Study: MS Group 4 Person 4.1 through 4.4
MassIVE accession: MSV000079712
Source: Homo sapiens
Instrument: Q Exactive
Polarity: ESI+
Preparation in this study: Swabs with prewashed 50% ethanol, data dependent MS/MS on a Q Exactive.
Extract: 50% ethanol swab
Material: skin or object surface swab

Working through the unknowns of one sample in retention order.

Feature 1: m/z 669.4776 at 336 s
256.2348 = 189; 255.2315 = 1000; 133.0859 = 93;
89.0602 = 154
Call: Best ion formula, uncertain: C34H69O12+. Another ion of the same compound would help confirm this. (p = 0.73).
Peaks:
89.0602 C4H9O2+
255.2315 C16H31O2+

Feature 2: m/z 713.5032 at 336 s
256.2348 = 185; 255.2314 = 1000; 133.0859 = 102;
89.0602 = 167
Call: Likely CCCCCCCCCCCCCC(=O)OCCOCCOCCOCCOCCOCCOCCOCCOCCOCCOCCO or a close isomer (C36H72O13, [M+H]+). (p = 0.72).
Peaks:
89.0602 C4H9O2+
255.2314 C16H31O2+
Possible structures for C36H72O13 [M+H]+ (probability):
72% CCCCCCCCCCCCCC(=O)OCCOCCOCCOCCOCCOCCOCCOCCOCCOCCOCCO
28% something else

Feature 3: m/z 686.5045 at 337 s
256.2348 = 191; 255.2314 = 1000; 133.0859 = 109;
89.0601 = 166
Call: [M+NH4]+ of C34H68O12; a weak lead is CCCCCCCCCCCCCC(=O)OCCOCCOCCOCCOCCOCCOCCOCCOCCOCCO or something close to it. Likely class: Fatty Acyls. (p = 0.63).
Peaks:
89.0601 C4H9O2+
255.2314 C16H31O2+
Possible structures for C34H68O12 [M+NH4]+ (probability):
63% CCCCCCCCCCCCCC(=O)OCCOCCOCCOCCOCCOCCOCCOCCOCCOCCO
37% something else

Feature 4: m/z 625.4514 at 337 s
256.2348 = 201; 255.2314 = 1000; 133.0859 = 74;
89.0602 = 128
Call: Likely CCCCCCCCCCCCCC(=O)OCCOCCOCCOCCOCCOCCOCCOCCOCCO or a close isomer (C32H64O11, [M+H]+). (p = 0.72).
Peaks:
89.0602 C4H9O2+
255.2314 C16H31O2+
Possible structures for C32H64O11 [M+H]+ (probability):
72% CCCCCCCCCCCCCC(=O)OCCOCCOCCOCCOCCOCCOCCOCCOCCO
28% something else

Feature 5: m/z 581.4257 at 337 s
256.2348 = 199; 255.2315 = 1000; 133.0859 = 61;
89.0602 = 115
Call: [M+H]+ of C30H60O10; a weak lead is CCCCCCCCCCCCCC(=O)OCCOCCOCCOCCOCCOCCOCCOCCO or something close to it. Likely class: Fatty Acyls. (p = 0.68).
Peaks:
89.0602 C4H9O2+
255.2315 C16H31O2+
Possible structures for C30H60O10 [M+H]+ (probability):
68% CCCCCCCCCCCCCC(=O)OCCOCCOCCOCCOCCOCCOCCOCCO
32% something else

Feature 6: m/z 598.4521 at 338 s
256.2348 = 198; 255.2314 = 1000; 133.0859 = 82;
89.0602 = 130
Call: Likely CCCCCCCCCCCCCC(=O)OCCOCCOCCOCCOCCOCCOCCOCCO or a close isomer (C30H60O10, [M+NH4]+). Likely class: Fatty Acyls. (p = 0.74).
Peaks:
89.0602 C4H9O2+
255.2314 C16H31O2+
Possible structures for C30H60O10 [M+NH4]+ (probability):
74% CCCCCCCCCCCCCC(=O)OCCOCCOCCOCCOCCOCCOCCOCCO
26% something else

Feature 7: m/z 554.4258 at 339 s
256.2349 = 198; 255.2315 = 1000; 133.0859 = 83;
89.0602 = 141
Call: Likely CCCCCCCCCCCCCC(=O)OCCOCCOCCOCCOCCOCCOCCO or a close isomer (C28H56O9, [M+NH4]+). Likely class: Fatty Acyls. (p = 0.74).
Peaks:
89.0602 C4H9O2+
255.2315 C16H31O2+
Possible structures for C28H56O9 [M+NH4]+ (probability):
74% CCCCCCCCCCCCCC(=O)OCCOCCOCCOCCOCCOCCOCCO
26% something else

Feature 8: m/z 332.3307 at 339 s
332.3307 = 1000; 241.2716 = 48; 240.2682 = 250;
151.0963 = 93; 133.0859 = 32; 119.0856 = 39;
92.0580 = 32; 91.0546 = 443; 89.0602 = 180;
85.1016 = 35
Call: Likely Benzyl-dimethyl-tetradecylammonium, CCCCCCCCCCCCCC[N+](C)(C)Cc1ccccc1 or a close isomer (C23H42N, [M]+). Likely class: Benzene and substituted derivatives. (p = 0.78).
Peaks:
85.1016 C6H13+
91.0546 C7H7+
119.0856 C9H11+
240.2682 C16H34N+ loss of C7H8
332.3307 C23H42N+ (precursor)
Possible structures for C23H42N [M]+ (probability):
78% Benzyl-dimethyl-tetradecylammonium, CCCCCCCCCCCCCC[N+](C)(C)Cc1ccccc1
22% something else

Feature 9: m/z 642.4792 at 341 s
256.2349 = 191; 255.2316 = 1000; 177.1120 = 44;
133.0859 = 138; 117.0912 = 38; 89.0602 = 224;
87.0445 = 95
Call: Likely CCCCCCCCCCCCCC(=O)OCCOCCOCCOCCOCCOCCOCCOCCOCCO or a close isomer (C32H64O11, [M+NH4]+). Likely class: Fatty Acyls. (p = 0.70).
Peaks:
87.0445 C4H7O2+
89.0602 C4H9O2+
255.2316 C16H31O2+
Possible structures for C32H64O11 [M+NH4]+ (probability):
70% CCCCCCCCCCCCCC(=O)OCCOCCOCCOCCOCCOCCOCCOCCOCCO
30% something else

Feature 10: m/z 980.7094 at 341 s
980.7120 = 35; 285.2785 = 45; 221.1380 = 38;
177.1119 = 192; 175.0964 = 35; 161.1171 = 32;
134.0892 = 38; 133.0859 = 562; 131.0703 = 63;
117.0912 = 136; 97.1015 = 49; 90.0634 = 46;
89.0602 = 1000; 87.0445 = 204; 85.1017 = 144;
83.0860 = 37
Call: [M+NH4]+ of C48H98O18; a weak lead is CCCCCCCCCCCCCCOCCOCCOCCOCCOCCOCCOCCOCCOCCOCCOCCOCCOCCOCCOCCOCCOCCO or something close to it. (p = 0.51).
Peaks:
85.1017 C6H13+
87.0445 C4H7O2+
89.0602 C4H9O2+
97.1015 C7H13+
117.0912 C6H13O2+
131.0703 C6H11O3+
285.2785 C18H37O2+
980.7120 C48H102NO18+ (precursor)
Possible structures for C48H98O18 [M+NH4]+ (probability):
30% CCCCCCCCCCCCCCOCCOCCOCCOCCOCCOCCOCCOCCOCCOCCOCCOCCOCCOCCOCCOCCOCCO
70% something else

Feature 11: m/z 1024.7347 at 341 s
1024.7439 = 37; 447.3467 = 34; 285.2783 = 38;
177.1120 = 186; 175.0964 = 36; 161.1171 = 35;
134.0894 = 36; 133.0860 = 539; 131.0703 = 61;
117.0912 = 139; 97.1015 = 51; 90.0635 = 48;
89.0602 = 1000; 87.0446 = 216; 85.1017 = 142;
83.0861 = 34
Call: [M+NH4]+ of C50H102O19; a weak lead is CCCCCCCCCCCCCCOCCOCCOCCOCCOCCOCCOCCOCCOCCOCCOCCOCCOCCOCCOCCOCCOCCOCCO or something close to it. (p = 0.51).
Peaks:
85.1017 C6H13+
87.0446 C4H7O2+
89.0602 C4H9O2+
97.1015 C7H13+
117.0912 C6H13O2+
131.0703 C6H11O3+
1024.7439 C50H106NO19+ (precursor)
Possible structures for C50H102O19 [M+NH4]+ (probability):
33% CCCCCCCCCCCCCCOCCOCCOCCOCCOCCOCCOCCOCCOCCOCCOCCOCCOCCOCCOCCOCCOCCOCCO
67% something else

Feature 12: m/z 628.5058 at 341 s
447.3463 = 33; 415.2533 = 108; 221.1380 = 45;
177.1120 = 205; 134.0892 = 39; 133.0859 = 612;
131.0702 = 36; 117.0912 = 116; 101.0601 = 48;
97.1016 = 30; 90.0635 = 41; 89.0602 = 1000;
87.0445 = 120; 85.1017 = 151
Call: By mass alone: 117.0912 C6H13O2+, 89.0602 C4H9O2+, 87.0445 C4H7O2+, 85.1017 C6H13+.

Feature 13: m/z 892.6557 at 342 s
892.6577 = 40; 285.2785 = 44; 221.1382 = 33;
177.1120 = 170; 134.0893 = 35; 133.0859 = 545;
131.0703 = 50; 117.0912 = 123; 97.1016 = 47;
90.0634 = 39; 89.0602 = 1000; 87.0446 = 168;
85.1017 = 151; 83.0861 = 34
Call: [M+NH4]+ of C44H90O16; a weak lead is CCCCCCCCCCCCCCOCCOCCOCCOCCOCCOCCOCCOCCOCCOCCOCCOCCOCCOCCOCCO or something close to it. (p = 0.52).
Peaks:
85.1017 C6H13+
87.0446 C4H7O2+
89.0602 C4H9O2+
97.1016 C7H13+
117.0912 C6H13O2+
131.0703 C6H11O3+
285.2785 C18H37O2+
892.6577 C44H94NO16+ (precursor)
Possible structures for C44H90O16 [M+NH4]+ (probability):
33% CCCCCCCCCCCCCCOCCOCCOCCOCCOCCOCCOCCOCCOCCOCCOCCOCCOCCOCCOCCO
67% something else

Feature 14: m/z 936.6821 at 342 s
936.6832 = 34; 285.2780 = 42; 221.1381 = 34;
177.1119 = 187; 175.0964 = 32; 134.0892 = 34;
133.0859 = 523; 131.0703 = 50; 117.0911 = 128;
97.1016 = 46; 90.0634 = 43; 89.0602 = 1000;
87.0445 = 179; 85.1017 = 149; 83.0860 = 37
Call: [M+NH4]+ of C46H94O17; a weak lead is CCCCCCCCCCCCCCOCCOCCOCCOCCOCCOCCOCCOCCOCCOCCOCCOCCOCCOCCOCCOCCO or something close to it. Likely class: Organooxygen compounds. (p = 0.52).
Peaks:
85.1017 C6H13+
87.0445 C4H7O2+
89.0602 C4H9O2+
97.1016 C7H13+
117.0911 C6H13O2+
131.0703 C6H11O3+
285.2780 C18H37O2+
936.6832 C46H98NO17+ (precursor)
Possible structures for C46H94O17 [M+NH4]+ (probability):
41% CCCCCCCCCCCCCCOCCOCCOCCOCCOCCOCCOCCOCCOCCOCCOCCOCCOCCOCCOCCOCCO
59% something else

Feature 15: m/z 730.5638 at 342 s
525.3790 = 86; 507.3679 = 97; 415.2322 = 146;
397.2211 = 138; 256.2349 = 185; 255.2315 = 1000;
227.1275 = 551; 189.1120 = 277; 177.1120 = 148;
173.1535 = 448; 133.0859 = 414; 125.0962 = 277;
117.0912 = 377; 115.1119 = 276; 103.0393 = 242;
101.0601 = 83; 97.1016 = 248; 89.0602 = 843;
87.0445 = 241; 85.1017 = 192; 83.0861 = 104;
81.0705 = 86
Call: [M+NH4]+ of C37H76O12; a weak lead is CCCCCCCCCCCCCCCOCCOCCOCCOCCOCCOCCOCCOCCOCCOCCOCCO or something close to it. This scan alone may not settle the call. (p = 0.50).
Peaks:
81.0705 C6H9+
83.0861 C6H11+
85.1017 C6H13+
87.0445 C4H7O2+
89.0602 C4H9O2+
97.1016 C7H13+
101.0601 C5H9O2+
103.0393 C4H7O3+
115.1119 C7H15O+
117.0912 C6H13O2+
125.0962 C8H13O+
173.1535 C10H21O2+
189.1120 C9H17O4+
227.1275 C12H19O4+
255.2315 C16H31O2+
397.2211 C21H33O7+
Possible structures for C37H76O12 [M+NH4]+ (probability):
30% CCCCCCCCCCCCCCCOCCOCCOCCOCCOCCOCCOCCOCCOCCOCCOCCO
70% something else

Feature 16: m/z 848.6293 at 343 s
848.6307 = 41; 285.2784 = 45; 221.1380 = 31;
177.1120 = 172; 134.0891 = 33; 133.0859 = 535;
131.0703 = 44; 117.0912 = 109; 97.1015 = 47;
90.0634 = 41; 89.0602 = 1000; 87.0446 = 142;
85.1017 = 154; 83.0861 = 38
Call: C42H90NO15+; most likely C42H86O15 as [M+NH4]+. No structure assigned. Likely class: Organooxygen compounds. (p = 0.78).
Peaks:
85.1017 C6H13+
87.0446 C4H7O2+
89.0602 C4H9O2+
97.1015 C7H13+
117.0912 C6H13O2+
131.0703 C6H11O3+
285.2784 C18H37O2+
848.6307 C42H90NO15+ (precursor)
Possible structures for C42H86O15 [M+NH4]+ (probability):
47% CCCCCCCCCCCCCCOCCOCCOCCOCCOCCOCCOCCOCCOCCOCCOCCOCCOCCOCCO
53% something else

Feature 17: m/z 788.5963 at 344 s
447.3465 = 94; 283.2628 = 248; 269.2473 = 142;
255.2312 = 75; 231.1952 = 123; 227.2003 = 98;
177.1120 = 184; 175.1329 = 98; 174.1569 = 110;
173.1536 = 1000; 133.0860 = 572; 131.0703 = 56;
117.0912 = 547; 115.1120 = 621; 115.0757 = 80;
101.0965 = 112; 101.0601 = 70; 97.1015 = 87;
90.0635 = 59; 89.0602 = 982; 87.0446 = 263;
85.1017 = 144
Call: By mass alone: 117.0912 C6H13O2+, 115.1120 C7H15O+, 115.0757 C6H11O2+, 101.0965 C6H13O+, 101.0601 C5H9O2+, 97.1015 C7H13+, 89.0602 C4H9O2+, 87.0446 C4H7O2+, 85.1017 C6H13+.

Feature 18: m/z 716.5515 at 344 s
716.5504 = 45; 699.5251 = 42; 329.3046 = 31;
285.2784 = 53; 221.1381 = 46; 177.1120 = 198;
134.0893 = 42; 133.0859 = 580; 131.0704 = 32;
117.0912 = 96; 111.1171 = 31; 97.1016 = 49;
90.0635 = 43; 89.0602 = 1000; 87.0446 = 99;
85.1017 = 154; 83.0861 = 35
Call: [M+NH4]+ of C36H74O12; a weak lead is CCCCCCCCCCCCCCOCCOCCOCCOCCOCCOCCOCCOCCOCCOCCOCCO or something close to it. Likely class: Organooxygen compounds. (p = 0.69).
Peaks:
85.1017 C6H13+
87.0446 C4H7O2+
89.0602 C4H9O2+
97.1016 C7H13+
117.0912 C6H13O2+
221.1381 C10H21O5+
285.2784 C18H37O2+
699.5251 C36H75O12+ loss of NH3
716.5504 C36H78NO12+ (precursor)
Possible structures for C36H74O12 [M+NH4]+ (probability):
69% CCCCCCCCCCCCCCOCCOCCOCCOCCOCCOCCOCCOCCOCCOCCOCCO
31% something else

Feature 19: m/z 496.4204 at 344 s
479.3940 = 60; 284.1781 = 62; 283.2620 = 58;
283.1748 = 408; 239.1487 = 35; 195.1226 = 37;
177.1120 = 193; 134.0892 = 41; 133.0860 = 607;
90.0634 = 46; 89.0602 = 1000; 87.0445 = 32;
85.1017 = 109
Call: C26H58NO7+; most likely C26H54O7 as [M+NH4]+. No structure assigned. Likely class: Organooxygen compounds. (p = 0.90).
Peaks:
85.1017 C6H13+
283.1748 C12H27O7+
479.3940 C26H55O7+ loss of NH3
Possible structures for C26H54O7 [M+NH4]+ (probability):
30% 3,6,9,12,15,18-Hexaoxadotriacontan-1-ol, CCCCCCCCCCCCCCOCCOCCOCCOCCOCCOCCO
7% CCCCCCCCCCCCC(C)OCCOCCOCCOCCOCCOCCO (in silico)
63% something else

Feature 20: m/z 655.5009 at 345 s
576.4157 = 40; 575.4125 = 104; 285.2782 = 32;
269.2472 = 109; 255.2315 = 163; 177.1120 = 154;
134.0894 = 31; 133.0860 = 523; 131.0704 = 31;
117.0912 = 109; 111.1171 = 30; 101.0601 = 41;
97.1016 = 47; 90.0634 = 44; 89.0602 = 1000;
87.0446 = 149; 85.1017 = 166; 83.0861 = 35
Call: C34H71O11+; most likely C34H70O11 as [M+H]+. No structure assigned. Likely class: Organooxygen compounds. This scan alone may not settle the call. (p = 0.80).
Peaks:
85.1017 C6H13+
87.0446 C4H7O2+
89.0602 C4H9O2+
97.1016 C7H13+
101.0601 C5H9O2+
117.0912 C6H13O2+
255.2315 C16H31O2+
269.2472 C17H33O2+

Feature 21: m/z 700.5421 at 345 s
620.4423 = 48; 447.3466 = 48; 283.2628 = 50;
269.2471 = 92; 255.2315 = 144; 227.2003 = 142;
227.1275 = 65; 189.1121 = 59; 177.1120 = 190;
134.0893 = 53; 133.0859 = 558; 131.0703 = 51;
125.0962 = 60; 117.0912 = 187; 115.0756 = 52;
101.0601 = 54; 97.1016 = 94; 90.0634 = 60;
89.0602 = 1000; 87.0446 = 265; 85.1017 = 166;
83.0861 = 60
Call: By mass alone: 125.0962 C8H13O+, 117.0912 C6H13O2+, 115.0756 C6H11O2+, 101.0601 C5H9O2+, 97.1016 C7H13+, 89.0602 C4H9O2+, 87.0446 C4H7O2+, 85.1017 C6H13+, 83.0861 C6H11+.

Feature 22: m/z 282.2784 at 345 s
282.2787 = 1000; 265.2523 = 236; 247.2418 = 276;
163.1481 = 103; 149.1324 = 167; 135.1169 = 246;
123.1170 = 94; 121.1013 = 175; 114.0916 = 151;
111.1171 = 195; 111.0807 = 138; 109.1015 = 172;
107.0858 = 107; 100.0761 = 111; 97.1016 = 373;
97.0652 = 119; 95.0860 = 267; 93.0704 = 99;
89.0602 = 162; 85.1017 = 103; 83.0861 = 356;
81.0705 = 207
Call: Tentatively the lipid FA 18:1 amide (C18H35NO, [M+H]+). (p = 0.63).
Peaks:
81.0705 C6H9+
83.0861 C6H11+
85.1017 C6H13+
93.0704 C7H9+
95.0860 C7H11+
97.0652 C6H9O+
97.1016 C7H13+
100.0761 C5H10NO+
107.0858 C8H11+
109.1015 C8H13+
111.0807 C7H11O+
111.1171 C8H15+
114.0916 C6H12NO+
121.1013 C9H13+
123.1170 C9H15+
135.1169 C10H15+
149.1324 C11H17+
247.2418 C18H31+ loss of H2O + NH3
265.2523 C18H33O+ loss of NH3
282.2787 C18H36NO+ (precursor)
